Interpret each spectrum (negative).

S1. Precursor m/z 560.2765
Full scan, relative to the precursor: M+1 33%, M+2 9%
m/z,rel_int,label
73.0394,0.196,C2H5N2O-
74.0233,0.062,C2H4NO2-
78.9577,0.054,
128.0340,0.074,C5H6NO3-
130.0622,0.099,
130.0862,0.296,C6H12NO2-
183.1476,0.193,
227.1388,0.680,C11H19N2O3-
261.1180,0.051,C9H17N4O5-
358.1793,0.060,
472.2179,0.086,C20H34N5O6S- loss of C4H8O2
516.2489,0.608,C22H38N5O7S- loss of C2H4O
542.2426,0.064,
560.2741,1.000,precursor
Result: Best ion formula, uncertain: C24H42N5O8S-. Estimated probability 0.73. It comes off at 4.7 min. CE 40.

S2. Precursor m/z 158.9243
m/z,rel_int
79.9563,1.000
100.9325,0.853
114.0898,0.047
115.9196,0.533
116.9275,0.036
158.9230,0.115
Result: Likely inorganic or metal-containing ion. Estimated probability 0.80. The spectrum may be mixed. It comes off at 4.7 min. CE 40.

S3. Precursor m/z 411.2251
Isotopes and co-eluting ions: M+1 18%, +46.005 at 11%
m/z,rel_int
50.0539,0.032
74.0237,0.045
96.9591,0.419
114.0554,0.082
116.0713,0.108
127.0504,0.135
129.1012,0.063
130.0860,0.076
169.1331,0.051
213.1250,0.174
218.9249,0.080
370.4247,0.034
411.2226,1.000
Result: Fragments with one fitting formula: 116.0713 C5H10NO2-, 114.0554 C5H8NO2-, 74.0237 C2H4NO2-. No confident formula. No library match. It comes off at 4.7 min. CE 40.

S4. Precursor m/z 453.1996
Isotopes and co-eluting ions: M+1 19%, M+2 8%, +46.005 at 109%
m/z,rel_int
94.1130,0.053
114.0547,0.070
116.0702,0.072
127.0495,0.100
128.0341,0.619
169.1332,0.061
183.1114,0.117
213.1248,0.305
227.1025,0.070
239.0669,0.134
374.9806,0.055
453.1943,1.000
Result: Reads as magnesium adduct ion (MgC18H36NO8Cl-). Estimated probability 0.52. It comes off at 4.7 min. CE 40.

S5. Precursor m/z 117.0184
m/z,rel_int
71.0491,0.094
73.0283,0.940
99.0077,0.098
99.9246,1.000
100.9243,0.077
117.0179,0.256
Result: Tentatively Succinic acid, O=C(O)CCC(=O)O (C4H6O4, [M-H]-). The spectrum may be mixed. It comes off at 4.7 min. CE 40.

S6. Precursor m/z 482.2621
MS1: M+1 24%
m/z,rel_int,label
82.0285,0.048,C4H4NO-
109.0398,0.065,C5H5N2O-
127.0501,0.337,C5H7N2O2-
128.0342,0.048,C5H6NO3-
130.0860,0.242,C6H12NO2-
140.0719,0.032,
141.0659,0.031,C6H9N2O2-
168.0909,0.040,
179.1191,0.030,
199.1809,0.067,C11H23N2O-
223.1083,0.089,C11H15N2O3-
238.0805,0.029,C10H12N3O4-
243.1718,0.041,
482.2617,1.000,precursor
Result: C22H36N5O7-; most likely C22H37N5O7 as [M-H]-. No structure assigned. Estimated probability 0.78. It comes off at 4.7 min. CE 40.

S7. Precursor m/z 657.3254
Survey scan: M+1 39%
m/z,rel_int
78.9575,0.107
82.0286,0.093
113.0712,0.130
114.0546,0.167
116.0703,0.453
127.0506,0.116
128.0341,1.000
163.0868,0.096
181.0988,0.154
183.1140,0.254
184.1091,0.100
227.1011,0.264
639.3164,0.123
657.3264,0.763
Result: Fragments with one fitting formula: 128.0341 C5H6NO3-, 116.0703 C5H10NO2-, 113.0712 C5H9N2O-. No confident formula. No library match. It comes off at 4.7 min. CE 40.

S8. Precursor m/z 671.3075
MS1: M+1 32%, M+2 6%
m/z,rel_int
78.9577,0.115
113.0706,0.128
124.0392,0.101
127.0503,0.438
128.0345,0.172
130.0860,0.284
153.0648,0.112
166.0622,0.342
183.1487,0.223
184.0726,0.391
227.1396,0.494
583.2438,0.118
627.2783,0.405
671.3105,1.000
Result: Fragments with one fitting formula: 128.0345 C5H6NO3-. No confident formula. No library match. It comes off at 4.7 min. CE 40.

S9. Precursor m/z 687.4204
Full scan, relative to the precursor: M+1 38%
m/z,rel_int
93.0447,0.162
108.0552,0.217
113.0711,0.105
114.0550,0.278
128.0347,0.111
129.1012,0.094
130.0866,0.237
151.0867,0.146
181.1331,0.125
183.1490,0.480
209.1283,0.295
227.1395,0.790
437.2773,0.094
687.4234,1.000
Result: Fragments with one fitting formula: 128.0347 C5H6NO3-, 114.0550 C5H8NO2-, 113.0711 C5H9N2O-. No confident formula. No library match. It comes off at 4.7 min. CE 40.

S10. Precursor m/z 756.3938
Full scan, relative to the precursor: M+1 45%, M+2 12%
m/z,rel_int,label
82.0287,0.096,C4H4NO-
113.0709,0.245,C5H9N2O-
114.0550,0.096,C5H8NO2-
116.0704,0.544,C5H10NO2-
128.0342,1.000,C5H6NO3-
146.0601,0.107,C9H8NO-
163.0868,0.105,C9H11N2O-
169.0978,0.129,C8H13N2O2-
181.0974,0.167,C9H13N2O2-
183.1131,0.356,C9H15N2O2-
186.1238,0.086,C8H16N3O2-
227.1031,0.384,
243.1138,0.103,
756.3921,0.369,precursor
Result: C37H54N7O10-; most likely C37H55N7O10 as [M-H]-. No structure assigned. Estimated probability 0.87. It comes off at 4.7 min. CE 40.

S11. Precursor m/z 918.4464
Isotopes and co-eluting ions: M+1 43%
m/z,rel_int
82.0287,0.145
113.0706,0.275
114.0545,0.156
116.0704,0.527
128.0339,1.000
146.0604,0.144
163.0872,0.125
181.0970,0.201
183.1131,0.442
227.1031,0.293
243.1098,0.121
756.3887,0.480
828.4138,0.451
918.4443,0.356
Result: Precursor loses C6H10O5 to 756.3887. Fragments with one fitting formula: 128.0339 C5H6NO3-, 116.0704 C5H10NO2-. No confident formula. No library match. It comes off at 4.7 min. CE 40.

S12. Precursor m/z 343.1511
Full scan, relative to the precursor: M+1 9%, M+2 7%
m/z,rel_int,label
80.9648,0.050,
116.0703,0.786,C5H10NO2-
128.0342,0.060,C5H6NO3-
130.0860,0.063,C6H12NO2-
138.0900,0.084,C8H12NO-
154.0741,0.118,
164.0714,0.075,C9H10NO2-
169.1326,0.076,C9H17N2O-
171.1488,0.193,C9H19N2O-
182.0819,0.265,C9H12NO3-
197.1288,0.180,C10H17N2O2-
299.0925,0.059,
299.1605,1.000,C14H23N2O5- loss of CO2
343.1510,0.440,precursor
Result: Best ion formula, uncertain: C15H23N2O7-. Estimated probability 0.71. It comes off at 4.7 min. CE 40.

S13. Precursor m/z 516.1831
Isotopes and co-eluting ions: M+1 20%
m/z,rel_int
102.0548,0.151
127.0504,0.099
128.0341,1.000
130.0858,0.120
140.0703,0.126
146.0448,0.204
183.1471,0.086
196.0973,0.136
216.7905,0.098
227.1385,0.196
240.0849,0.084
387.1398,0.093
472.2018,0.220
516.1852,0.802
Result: Fragments with one fitting formula: 128.0341 C5H6NO3-, 102.0548 C4H8NO2-. No confident formula. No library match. It comes off at 4.7 min. CE 40.

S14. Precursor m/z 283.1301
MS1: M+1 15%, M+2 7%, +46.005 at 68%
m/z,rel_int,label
70.0285,0.055,C3H4NO-
79.9575,0.047,
93.9387,0.047,
96.0701,0.049,
126.0541,0.093,C6H8NO2-
130.0865,0.428,C6H12NO2-
205.8394,0.055,
211.1455,0.191,
221.1281,0.094,C12H17N2O2- loss of CH2O3
283.1289,1.000,precursor
Result: Best ion formula, uncertain: C13H19N2O5-. Estimated probability 0.51. It comes off at 4.7 min. CE 40.

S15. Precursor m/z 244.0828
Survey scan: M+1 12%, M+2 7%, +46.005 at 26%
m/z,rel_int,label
59.0126,0.240,C2H3O2-
79.9555,0.147,
80.9642,0.137,
95.9750,0.536,
109.0153,0.869,
116.0706,0.213,C5H10NO2-
118.0643,0.288,C8H8N-
128.0700,0.333,C6H10NO2-
130.0857,0.274,C6H12NO2-
147.0438,0.184,C9H7O2- loss of CH7NO4
156.1018,0.417,C8H14NO2- loss of C2O4
164.0696,0.427,C9H10NO2- loss of CH4O4
182.0818,0.193,C9H12NO3- loss of CH2O3
200.0930,1.000,
Result: Best ion formula, uncertain: C10H14NO6-. This scan alone may not settle the call. Estimated probability 0.73. It comes off at 4.7 min. CE 40.

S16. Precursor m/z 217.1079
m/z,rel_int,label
79.9562,0.166,
80.9640,0.039,
122.0364,0.046,
137.0596,1.000,C8H9O2- loss of C2H8O3
155.1066,0.143,C9H15O2- loss of CH2O3
171.1016,0.218,C9H15O3- loss of CH2O2
217.1071,0.591,precursor
Result: Ion formula C10H17O5-; adduct and structure open. This scan alone may not settle the call. Estimated probability 0.90. The spectrum may be mixed. It comes off at 4.7 min. CE 40.

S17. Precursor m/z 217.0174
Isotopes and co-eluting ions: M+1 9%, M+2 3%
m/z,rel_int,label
79.9563,0.172,
80.9641,0.037,
122.0363,0.043,
137.0596,1.000,C8H9O2- loss of SO3
155.1066,0.125,
171.1017,0.160,
217.0169,0.637,precursor
Result: C8H9O5S-; most likely C8H10O5S as [M-H]-. No structure assigned. Likely class: Organic sulfuric acids and derivatives. Estimated probability 0.85. It comes off at 4.7 min. CE 40.
Candidates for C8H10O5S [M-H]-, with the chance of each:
2-methoxy-4-methylphenol sulfate, COc1cc(C)ccc1OS(=O)(=O)O (0.26)
other (0.74)

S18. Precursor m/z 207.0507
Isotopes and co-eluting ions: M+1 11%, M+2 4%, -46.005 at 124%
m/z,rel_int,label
59.0130,0.235,C2H3O2-
71.0122,0.052,C3H3O2-
73.0283,0.626,C3H5O2-
79.9566,0.124,
80.9640,1.000,
118.9920,0.057,
127.0500,0.057,
133.0503,0.091,C5H9O4- loss of C2H2O3
147.0457,0.052,
148.0496,0.070,
150.0431,0.048,
161.0447,0.994,C6H9O5- loss of CH2O2
162.9817,0.071,
164.0696,0.057,
Result: Ion formula C7H11O7-; adduct and structure open. Estimated probability 0.99. It comes off at 4.7 min. CE 40.

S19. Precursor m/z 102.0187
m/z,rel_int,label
59.0127,0.247,C2H3O2- loss of HNCO
60.0079,0.460,CH2NO2- loss of C2H2O
102.0185,1.000,precursor
Result: Best ion formula, uncertain: C3H4NO3-. Estimated probability 0.83. It comes off at 4.7 min. CE 40.

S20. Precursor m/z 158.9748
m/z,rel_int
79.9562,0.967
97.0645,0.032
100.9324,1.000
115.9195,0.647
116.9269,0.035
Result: Likely inorganic or metal-containing ion. Estimated probability 0.80. It comes off at 4.7 min. CE 40.

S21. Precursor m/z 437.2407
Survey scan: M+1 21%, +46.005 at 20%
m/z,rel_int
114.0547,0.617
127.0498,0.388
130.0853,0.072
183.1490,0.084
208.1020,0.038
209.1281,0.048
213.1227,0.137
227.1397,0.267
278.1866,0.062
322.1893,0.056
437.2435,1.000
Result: Ranked ion formulas (unconfirmed): C21H33N4O6- (95% of fragment height); C19H38N2O7P- (100% of fragment height). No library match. It comes off at 4.7 min. CE 40.

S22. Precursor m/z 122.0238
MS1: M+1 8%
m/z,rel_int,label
52.0168,0.040,
78.0337,0.084,C5H4N- loss of CO2
94.0290,0.507,C5H4NO- loss of CO
122.0222,1.000,precursor
Result: C6H4NO2-; most likely C6H5NO2 as [M-H]-. No structure assigned. This scan alone may not settle the call. Estimated probability 0.91. It comes off at 4.7 min. CE 40.
Candidates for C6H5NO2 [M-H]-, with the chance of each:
Isonicotinic acid, O=C(O)c1ccncc1 (0.21)
nicotinic acid, O=C(O)c1cccnc1 (0.09)
1,4-dihydrofuro[3,4-b]pyrrol-6-one, O=C1OCc2cc[nH]c21 (0.09)
2-hydroxy-4-iminocyclohexa-2,5-dien-1-one, N=C1C=CC(=O)C(O)=C1 (0.05)
1H-pyrrole-2,5-dicarbaldehyde, O=Cc1ccc(C=O)[nH]1 (0.05)
other (0.51)

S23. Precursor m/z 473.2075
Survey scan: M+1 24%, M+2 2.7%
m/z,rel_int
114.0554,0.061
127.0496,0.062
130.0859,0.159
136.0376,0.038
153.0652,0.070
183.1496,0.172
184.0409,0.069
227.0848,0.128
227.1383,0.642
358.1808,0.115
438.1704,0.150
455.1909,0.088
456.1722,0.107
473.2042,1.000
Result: Reads as magnesium adduct ion (MgC18H33N4O9-). Estimated probability 0.51. It comes off at 4.7 min. CE 40.

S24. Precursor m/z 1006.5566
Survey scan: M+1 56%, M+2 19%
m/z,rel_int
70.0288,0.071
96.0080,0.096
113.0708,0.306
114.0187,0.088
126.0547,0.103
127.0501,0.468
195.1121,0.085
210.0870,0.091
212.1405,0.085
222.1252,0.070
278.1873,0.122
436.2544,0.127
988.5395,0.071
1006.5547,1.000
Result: Precursor loses H2O to 988.5395. Fragments with one fitting formula: 114.0187 C4H4NO3-, 113.0708 C5H9N2O-, 96.0080 C4H2NO2-, 70.0288 C3H4NO-. No confident formula. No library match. It comes off at 4.7 min. CE 40.

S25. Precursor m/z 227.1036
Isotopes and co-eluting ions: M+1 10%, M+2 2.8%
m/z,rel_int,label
78.9574,0.036,
80.9634,0.079,
82.0288,0.166,C4H4NO-
98.0229,0.074,C4H4NO2-
112.0389,0.061,C5H6NO2-
114.0544,0.038,C5H8NO2-
116.0699,0.052,C5H10NO2-
127.0864,0.160,C6H11N2O-
146.9032,0.057,
155.0810,0.036,C7H11N2O2- loss of C3H4O2
183.0528,0.061,
183.1131,0.753,C9H15N2O2- loss of CO2
183.1478,0.063,
227.1004,1.000,precursor
Result: Likely Pyroglutamylvaline, CC(C)C(NC(=O)C1CCC(=O)N1)C(=O)O or a close isomer (C10H16N2O4, [M-H]-). Likely class: Carboxylic acids and derivatives. Estimated probability 0.76. It comes off at 4.7 min. CE 40.
Candidates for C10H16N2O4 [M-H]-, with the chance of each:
Pyroglutamylvaline, CC(C)C(NC(=O)C1CCC(=O)N1)C(=O)O (0.76)
2-[(5-oxopyrrolidine-2-carbonyl)amino]pentanoic acid, CCCC(NC(=O)C1CCC(=O)N1)C(=O)O (0.04)
other (0.20)

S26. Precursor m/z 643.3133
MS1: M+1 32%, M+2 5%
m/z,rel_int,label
78.9582,0.186,
113.0710,0.088,C5H9N2O-
116.0710,0.214,C5H10NO2-
127.0501,0.126,C5H7N2O2-
128.0343,0.084,C5H6NO3-
129.1022,0.156,C6H13N2O-
145.0620,0.062,C5H9N2O3-
169.0966,0.059,C8H13N2O2-
220.1795,0.059,C13H22N3-
242.1865,0.133,
244.1123,0.202,
514.2695,0.096,
625.2960,0.066,C28H45N6O8S- loss of H2O
643.3124,1.000,precursor
Result: Best ion formula, uncertain: C28H47N6O9S-. Estimated probability 0.65. It comes off at 4.7 min. CE 40.
Candidates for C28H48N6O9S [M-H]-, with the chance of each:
CCC(C)C(NC(=O)C(CCSC)NC(=O)C1CCCN1C(=O)C(N)CCC(=O)O)C(=O)NCC(=O)NC(C(=O)O)C(C)C (0.19)
other (0.81)

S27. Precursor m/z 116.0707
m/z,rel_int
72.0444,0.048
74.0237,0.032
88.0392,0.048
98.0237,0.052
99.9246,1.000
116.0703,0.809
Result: Ion formula C5H10NO2-; adduct and structure open. Possibly formed in the source. The spectrum may be mixed. It comes off at 4.7 min. CE 40.

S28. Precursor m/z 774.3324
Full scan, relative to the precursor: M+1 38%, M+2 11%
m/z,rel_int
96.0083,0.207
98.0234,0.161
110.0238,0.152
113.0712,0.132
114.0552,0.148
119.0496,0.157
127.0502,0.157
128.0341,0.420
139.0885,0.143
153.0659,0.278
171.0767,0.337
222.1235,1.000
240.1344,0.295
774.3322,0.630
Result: Fragments with one fitting formula: 128.0341 C5H6NO3-, 114.0552 C5H8NO2-, 113.0712 C5H9N2O-, 110.0238 C5H4NO2-, 96.0083 C4H2NO2-. No confident formula. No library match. It comes off at 4.7 min. CE 40.

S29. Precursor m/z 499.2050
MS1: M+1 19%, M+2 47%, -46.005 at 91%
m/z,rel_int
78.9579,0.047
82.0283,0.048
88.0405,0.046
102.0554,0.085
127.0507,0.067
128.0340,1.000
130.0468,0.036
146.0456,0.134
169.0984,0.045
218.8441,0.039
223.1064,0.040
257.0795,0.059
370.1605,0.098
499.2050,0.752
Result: Fragments with one fitting formula: 128.0340 C5H6NO3-, 102.0554 C4H8NO2-. No confident formula. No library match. It comes off at 4.7 min. CE 40.
